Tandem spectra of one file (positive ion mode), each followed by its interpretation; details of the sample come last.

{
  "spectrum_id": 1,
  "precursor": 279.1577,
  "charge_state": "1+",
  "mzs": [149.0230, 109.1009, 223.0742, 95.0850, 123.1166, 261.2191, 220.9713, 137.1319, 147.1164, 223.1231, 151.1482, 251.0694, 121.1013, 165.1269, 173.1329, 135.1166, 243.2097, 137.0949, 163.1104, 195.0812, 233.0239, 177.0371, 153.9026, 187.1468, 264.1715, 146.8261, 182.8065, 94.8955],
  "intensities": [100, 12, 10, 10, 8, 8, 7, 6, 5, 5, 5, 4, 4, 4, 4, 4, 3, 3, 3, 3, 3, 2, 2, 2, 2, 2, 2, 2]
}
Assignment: Ion C16H23O4+, likely [M+H]+ of C16H22O4; structure open. Observed at 4.7 min.
Peak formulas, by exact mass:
  173.1329 C13H17+
  165.1269 C11H17O+
  151.1482 C11H19+
  149.0230 C8H5O3+
  147.1164 C11H15+
  137.1319 C10H17+
  123.1166 C9H15+
  121.1013 C9H13+
  109.1009 C8H13+
  95.0850 C7H11+
Ranked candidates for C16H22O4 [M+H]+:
  Dibutyl phthalate, CCCCOC(=O)c1ccccc1C(=O)OCCCC: 30%
  Diisobutyl phthalate, CC(C)COC(=O)c1ccccc1C(=O)OCC(C)C: 7%
  MEHP, CCCCC(CC)COC(=O)c1ccccc1C(=O)O: 5%
  something else: 58%

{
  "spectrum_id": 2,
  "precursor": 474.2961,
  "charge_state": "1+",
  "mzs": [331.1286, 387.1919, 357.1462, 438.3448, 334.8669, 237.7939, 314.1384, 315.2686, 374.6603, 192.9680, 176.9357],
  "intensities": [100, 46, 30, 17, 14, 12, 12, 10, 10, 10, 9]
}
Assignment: Ranked ion formulas (unconfirmed): C24H45NO6P+ 0.13. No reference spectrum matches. Observed at 4.8 min.

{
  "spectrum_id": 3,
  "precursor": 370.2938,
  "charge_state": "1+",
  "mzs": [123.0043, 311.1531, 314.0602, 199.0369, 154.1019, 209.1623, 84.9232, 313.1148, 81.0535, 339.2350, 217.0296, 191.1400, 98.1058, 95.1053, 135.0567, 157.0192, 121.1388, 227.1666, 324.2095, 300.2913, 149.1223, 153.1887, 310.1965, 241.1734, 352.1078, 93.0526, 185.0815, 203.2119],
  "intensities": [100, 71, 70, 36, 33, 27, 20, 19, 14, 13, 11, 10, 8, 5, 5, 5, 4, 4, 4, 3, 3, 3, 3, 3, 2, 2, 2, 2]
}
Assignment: Ion formula C21H40NO4+; adduct and structure open. This scan alone may not settle the call. Some main peaks are unassigned, so the spectrum may be mixed. Observed at 4.8 min.

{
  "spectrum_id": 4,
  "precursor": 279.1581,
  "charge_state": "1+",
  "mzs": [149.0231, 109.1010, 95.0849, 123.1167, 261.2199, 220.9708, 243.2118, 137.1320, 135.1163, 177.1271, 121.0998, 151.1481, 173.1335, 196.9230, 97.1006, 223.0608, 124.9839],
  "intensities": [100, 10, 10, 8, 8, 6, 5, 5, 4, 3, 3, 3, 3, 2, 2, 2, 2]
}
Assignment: Ion C16H23O4+, likely [M+H]+ of C16H22O4; structure open. Likely class: Benzene and substituted derivatives. Observed at 4.9 min.
Peak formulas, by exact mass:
  149.0231 C8H5O3+
  137.1320 C10H17+
  135.1163 C10H15+
  123.1167 C9H15+
  109.1010 C8H13+
  95.0849 C7H11+
Ranked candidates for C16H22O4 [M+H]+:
  Dibutyl phthalate, CCCCOC(=O)c1ccccc1C(=O)OCCCC: 30%
  Diisobutyl phthalate, CC(C)COC(=O)c1ccccc1C(=O)OCC(C)C: 7%
  MEHP, CCCCC(CC)COC(=O)c1ccccc1C(=O)O: 5%
  something else: 58%

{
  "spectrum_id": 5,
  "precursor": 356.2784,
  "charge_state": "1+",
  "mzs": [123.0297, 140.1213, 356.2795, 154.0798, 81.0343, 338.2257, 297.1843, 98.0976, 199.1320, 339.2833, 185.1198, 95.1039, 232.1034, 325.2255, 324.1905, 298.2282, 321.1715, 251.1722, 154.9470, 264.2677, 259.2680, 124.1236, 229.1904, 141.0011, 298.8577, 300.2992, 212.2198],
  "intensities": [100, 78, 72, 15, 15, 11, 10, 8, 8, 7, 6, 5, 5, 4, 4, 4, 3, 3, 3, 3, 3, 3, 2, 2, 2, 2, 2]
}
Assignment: Tentative composition C20H38NO4+. This scan alone may not settle the call. Some main peaks are unassigned, so the spectrum may be mixed. Observed at 4.9 min.

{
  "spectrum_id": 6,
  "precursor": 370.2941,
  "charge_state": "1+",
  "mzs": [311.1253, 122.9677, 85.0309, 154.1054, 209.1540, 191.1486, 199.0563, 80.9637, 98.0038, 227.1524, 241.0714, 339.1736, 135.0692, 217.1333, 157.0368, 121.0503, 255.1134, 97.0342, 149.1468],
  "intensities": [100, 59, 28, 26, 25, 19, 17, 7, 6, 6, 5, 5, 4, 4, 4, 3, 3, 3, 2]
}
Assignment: Tentative composition C21H40NO4+. This scan alone may not settle the call. Some main peaks are unassigned, so the spectrum may be mixed. Observed at 5.0 min.

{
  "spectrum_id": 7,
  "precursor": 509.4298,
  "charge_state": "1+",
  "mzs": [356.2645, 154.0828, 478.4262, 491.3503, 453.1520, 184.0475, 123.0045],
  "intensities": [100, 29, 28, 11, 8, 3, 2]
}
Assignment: Ranked ion formulas (unconfirmed): C30H57N2O4+ 0.09. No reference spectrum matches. Observed at 5.0 min.

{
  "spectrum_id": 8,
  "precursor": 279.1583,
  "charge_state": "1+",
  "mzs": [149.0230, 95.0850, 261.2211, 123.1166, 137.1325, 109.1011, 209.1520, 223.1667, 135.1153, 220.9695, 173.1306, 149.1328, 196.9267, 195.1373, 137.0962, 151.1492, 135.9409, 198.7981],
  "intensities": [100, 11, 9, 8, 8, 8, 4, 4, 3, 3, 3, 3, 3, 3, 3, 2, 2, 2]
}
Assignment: Ion C16H23O4+, likely [M+H]+ of C16H22O4; structure open. Observed at 5.0 min.
Peak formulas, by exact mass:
  149.0230 C8H5O3+
  137.1325 C10H17+
  123.1166 C9H15+
  109.1011 C8H13+
  95.0850 C7H11+
Ranked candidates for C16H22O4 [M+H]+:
  Dibutyl phthalate, CCCCOC(=O)c1ccccc1C(=O)OCCCC: 30%
  Diisobutyl phthalate, CC(C)COC(=O)c1ccccc1C(=O)OCC(C)C: 7%
  MEHP, CCCCC(CC)COC(=O)c1ccccc1C(=O)O: 5%
  something else: 58%

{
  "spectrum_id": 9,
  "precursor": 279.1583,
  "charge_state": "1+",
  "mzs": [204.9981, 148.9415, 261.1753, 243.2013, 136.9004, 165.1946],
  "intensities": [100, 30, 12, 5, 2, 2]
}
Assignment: Ion formula C16H23O4+; adduct and structure open. This scan alone may not settle the call. Some main peaks are unassigned, so the spectrum may be mixed. Observed at 5.1 min.

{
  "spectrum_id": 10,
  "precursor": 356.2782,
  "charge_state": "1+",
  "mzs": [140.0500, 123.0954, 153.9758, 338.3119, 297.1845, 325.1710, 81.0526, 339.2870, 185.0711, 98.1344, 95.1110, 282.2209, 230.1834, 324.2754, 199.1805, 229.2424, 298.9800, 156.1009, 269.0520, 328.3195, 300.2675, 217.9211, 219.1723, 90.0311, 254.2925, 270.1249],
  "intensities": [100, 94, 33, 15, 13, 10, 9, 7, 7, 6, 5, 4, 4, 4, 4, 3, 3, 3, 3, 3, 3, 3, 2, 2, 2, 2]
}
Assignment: Tentative composition C20H38NO4+. This scan alone may not settle the call. Observed at 5.2 min.

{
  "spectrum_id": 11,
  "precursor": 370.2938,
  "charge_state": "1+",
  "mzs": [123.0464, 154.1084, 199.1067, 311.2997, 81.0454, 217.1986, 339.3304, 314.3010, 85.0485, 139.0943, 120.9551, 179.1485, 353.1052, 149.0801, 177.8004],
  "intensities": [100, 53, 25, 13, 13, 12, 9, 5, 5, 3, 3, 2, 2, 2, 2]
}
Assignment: Tentative composition C21H40NO4+. This scan alone may not settle the call. Some main peaks are unassigned, so the spectrum may be mixed. Observed at 5.2 min.

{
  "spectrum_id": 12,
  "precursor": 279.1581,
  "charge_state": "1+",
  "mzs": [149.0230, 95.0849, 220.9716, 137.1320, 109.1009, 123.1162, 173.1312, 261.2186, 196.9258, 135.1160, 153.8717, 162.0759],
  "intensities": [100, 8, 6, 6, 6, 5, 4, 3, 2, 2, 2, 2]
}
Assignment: [M+H]+ of C16H22O4; a weak lead is Dibutyl phthalate, CCCCOC(=O)c1ccccc1C(=O)OCCCC or something close to it. Observed at 5.2 min.
Peak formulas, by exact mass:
  149.0230 C8H5O3+
  137.1320 C10H17+
  123.1162 C9H15+
  109.1009 C8H13+
  95.0849 C7H11+
Ranked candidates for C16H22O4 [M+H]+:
  Dibutyl phthalate, CCCCOC(=O)c1ccccc1C(=O)OCCCC: 51%
  Diisobutyl phthalate, CC(C)COC(=O)c1ccccc1C(=O)OCC(C)C: 7%
  MEHP, CCCCC(CC)COC(=O)c1ccccc1C(=O)O: 5%
  something else: 37%

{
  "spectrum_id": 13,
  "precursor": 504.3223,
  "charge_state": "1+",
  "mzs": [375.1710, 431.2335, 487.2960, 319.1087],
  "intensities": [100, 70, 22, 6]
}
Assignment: Tentative composition C29H47NO4P+. Observed at 5.3 min.
Peak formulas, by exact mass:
  487.2960 C29H44O4P+ loss of NH3
  431.2335 C25H36O4P+ loss of C4H11N
  375.1710 C21H28O4P+
  319.1087 C17H20O4P+
Ranked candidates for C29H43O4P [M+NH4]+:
  CC(C)(C)c1cc2c(c(C(C)(C)C)c1)OP(=O)(O)Oc1c(cc(C(C)(C)C)cc1C(C)(C)C)C2: 47%
  something else: 53%

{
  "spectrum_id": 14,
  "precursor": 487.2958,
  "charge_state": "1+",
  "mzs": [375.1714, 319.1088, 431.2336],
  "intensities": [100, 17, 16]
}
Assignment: [M+H]+ of C29H43O4P; best candidate, uncertain: CC(C)(C)c1cc2c(c(C(C)(C)C)c1)OP(=O)(O)Oc1c(cc(C(C)(C)C)cc1C(C)(C)C)C2. Observed at 5.3 min.
Peak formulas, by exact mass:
  431.2336 C25H36O4P+ loss of C4H8
  375.1714 C21H28O4P+
  319.1088 C17H20O4P+
Ranked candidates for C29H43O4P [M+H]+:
  CC(C)(C)c1cc2c(c(C(C)(C)C)c1)OP(=O)(O)Oc1c(cc(C(C)(C)C)cc1C(C)(C)C)C2: 53%
  CC(C)(C)c1ccc2c(C(C)(C)C)c1Cc1c(C(C)(C)C)ccc(c1C(C)(C)C)OP(=O)(O)O2: 4%
  COP1(=O)Oc2c(cc(C(C)(C)C)cc2C(C)(C)C)-c2cc(C(C)(C)C)cc(C(C)(C)C)c2O1: 4%
  CC(C)(C)c1cc2c(c(C(C)(C)C)c1)Cc1c(cc(C(C)(C)C)cc1C(C)(C)C)OP(=O)(O)O2: 4%
  something else: 35%

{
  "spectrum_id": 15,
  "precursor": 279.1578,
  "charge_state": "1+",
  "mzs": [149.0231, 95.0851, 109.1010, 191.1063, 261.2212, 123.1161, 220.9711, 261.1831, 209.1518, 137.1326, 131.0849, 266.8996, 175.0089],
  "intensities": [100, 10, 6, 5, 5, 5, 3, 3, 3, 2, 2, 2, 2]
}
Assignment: [M+H]+ of C16H22O4; a weak lead is Dibutyl phthalate, CCCCOC(=O)c1ccccc1C(=O)OCCCC or something close to it. Observed at 5.4 min.
Peak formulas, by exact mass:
  191.1063 C12H15O2+ loss of C4H8O2
  149.0231 C8H5O3+
  123.1161 C9H15+
  109.1010 C8H13+
  95.0851 C7H11+
Ranked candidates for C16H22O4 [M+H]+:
  Dibutyl phthalate, CCCCOC(=O)c1ccccc1C(=O)OCCCC: 50%
  Diisobutyl phthalate, CC(C)COC(=O)c1ccccc1C(=O)OCC(C)C: 7%
  MEHP, CCCCC(CC)COC(=O)c1ccccc1C(=O)O: 5%
  something else: 38%

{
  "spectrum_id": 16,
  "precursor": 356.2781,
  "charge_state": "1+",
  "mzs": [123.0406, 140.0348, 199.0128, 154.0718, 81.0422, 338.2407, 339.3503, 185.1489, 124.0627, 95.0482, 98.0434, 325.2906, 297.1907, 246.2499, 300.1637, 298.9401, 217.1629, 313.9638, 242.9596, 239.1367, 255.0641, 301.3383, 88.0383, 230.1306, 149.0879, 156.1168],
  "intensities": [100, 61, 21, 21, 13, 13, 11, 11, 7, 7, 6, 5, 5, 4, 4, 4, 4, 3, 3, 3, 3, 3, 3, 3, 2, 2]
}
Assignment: Tentative composition C20H38NO4+. Some main peaks are unassigned, so the spectrum may be mixed. Observed at 5.5 min.

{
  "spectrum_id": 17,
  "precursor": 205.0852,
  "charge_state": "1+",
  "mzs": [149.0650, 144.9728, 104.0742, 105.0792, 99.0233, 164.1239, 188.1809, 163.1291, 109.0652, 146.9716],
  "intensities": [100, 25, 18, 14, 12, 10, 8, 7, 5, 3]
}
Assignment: Tentative composition C12H13O3+. This scan alone may not settle the call. Some main peaks are unassigned, so the spectrum may be mixed. Observed at 5.5 min.

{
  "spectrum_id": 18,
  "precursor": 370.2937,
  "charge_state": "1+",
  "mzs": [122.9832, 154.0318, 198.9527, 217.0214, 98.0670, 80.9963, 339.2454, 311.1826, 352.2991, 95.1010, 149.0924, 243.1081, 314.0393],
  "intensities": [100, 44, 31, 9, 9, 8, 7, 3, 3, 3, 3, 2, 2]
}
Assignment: Ion formula C21H40NO4+; adduct and structure open. This scan alone may not settle the call. Some main peaks are unassigned, so the spectrum may be mixed. Observed at 5.6 min.

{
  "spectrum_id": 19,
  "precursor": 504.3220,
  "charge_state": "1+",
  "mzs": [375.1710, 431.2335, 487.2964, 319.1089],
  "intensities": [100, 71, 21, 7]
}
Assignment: Tentative composition C29H47NO4P+. Observed at 5.6 min.
Peak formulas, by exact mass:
  487.2964 C29H44O4P+ loss of NH3
  431.2335 C25H36O4P+ loss of C4H11N
  375.1710 C21H28O4P+
  319.1089 C17H20O4P+
Ranked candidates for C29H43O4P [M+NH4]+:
  CC(C)(C)c1cc2c(c(C(C)(C)C)c1)OP(=O)(O)Oc1c(cc(C(C)(C)C)cc1C(C)(C)C)C2: 47%
  something else: 53%

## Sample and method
Organism: Homo sapiens
Instrument: LTQ Velos ETD
Method: LC-MS/MS lipidomics, positive mode
Clinical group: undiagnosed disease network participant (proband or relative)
Material: blood plasma
Study: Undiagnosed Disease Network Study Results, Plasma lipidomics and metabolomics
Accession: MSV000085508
